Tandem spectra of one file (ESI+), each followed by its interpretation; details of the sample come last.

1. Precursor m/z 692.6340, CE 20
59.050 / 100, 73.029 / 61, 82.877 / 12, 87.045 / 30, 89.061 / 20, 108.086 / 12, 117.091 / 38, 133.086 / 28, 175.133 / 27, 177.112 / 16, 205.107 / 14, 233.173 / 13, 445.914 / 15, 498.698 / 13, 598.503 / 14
Best ion formula, uncertain: C47H82NO2+. Retention 13.5 min.
Chance of each structure for C47H78O2 [M+NH4]+: CCCCCC=CCC=CCC=CCCCCC(=O)OC1CCC2(C)C(=CCC3C2CCC2(C)C(C(C)CCC(CC)C(C)C)CCC32)C1: 6% | CCCCCC=CCC=CCC=CCC=CCCCC(=O)OC1CCC2(C)C(CCC3C2CCC2(C)C(C(C)CCCC(C)C)CCC32)C1: 5% | other: 89%
Annotated peaks: 117.091 = C6H13O2+ | 87.045 = C4H7O2+ | 73.029 = C3H5O2+ | 59.050 = C3H7O+

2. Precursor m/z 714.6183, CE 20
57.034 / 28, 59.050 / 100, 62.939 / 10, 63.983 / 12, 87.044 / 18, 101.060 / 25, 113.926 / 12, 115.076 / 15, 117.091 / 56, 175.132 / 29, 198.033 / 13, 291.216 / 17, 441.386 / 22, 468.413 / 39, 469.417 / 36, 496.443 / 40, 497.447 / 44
Best ion formula, uncertain: C47H81NNaO2+. Another ion of the same compound would help confirm this. Retention 13.5 min.
Annotated peaks: 117.091 = C6H13O2+ | 115.076 = C6H11O2+ | 101.060 = C5H9O2+ | 87.044 = C4H7O2+ | 59.050 = C3H7O+ | 57.034 = C3H5O+

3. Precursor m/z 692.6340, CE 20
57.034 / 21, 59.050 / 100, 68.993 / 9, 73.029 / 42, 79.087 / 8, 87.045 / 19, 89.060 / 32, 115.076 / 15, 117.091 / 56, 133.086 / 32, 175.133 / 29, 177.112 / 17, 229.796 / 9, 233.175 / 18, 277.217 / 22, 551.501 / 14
Best ion formula, uncertain: C47H82NO2+. Retention 13.6 min.
Chance of each structure for C47H78O2 [M+NH4]+: CCCCCC=CCC=CCC=CCCCCC(=O)OC1CCC2(C)C(=CCC3C2CCC2(C)C(C(C)CCC(CC)C(C)C)CCC32)C1: 6% | CCCCCC=CCC=CCC=CCC=CCCCC(=O)OC1CCC2(C)C(CCC3C2CCC2(C)C(C(C)CCCC(C)C)CCC32)C1: 5% | other: 89%
Annotated peaks: 277.217 = C18H29O2+ | 117.091 = C6H13O2+ | 115.076 = C6H11O2+ | 87.045 = C4H7O2+ | 73.029 = C3H5O2+ | 59.050 = C3H7O+ | 57.034 = C3H5O+

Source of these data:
Species: Homo sapiens
Mass spectrometer: Thermo Q Exactive Plus Orbitrap
Clinical group: obese
Material: adipose tissue
Sample metadata: depot location: Subcutaneous
Dataset: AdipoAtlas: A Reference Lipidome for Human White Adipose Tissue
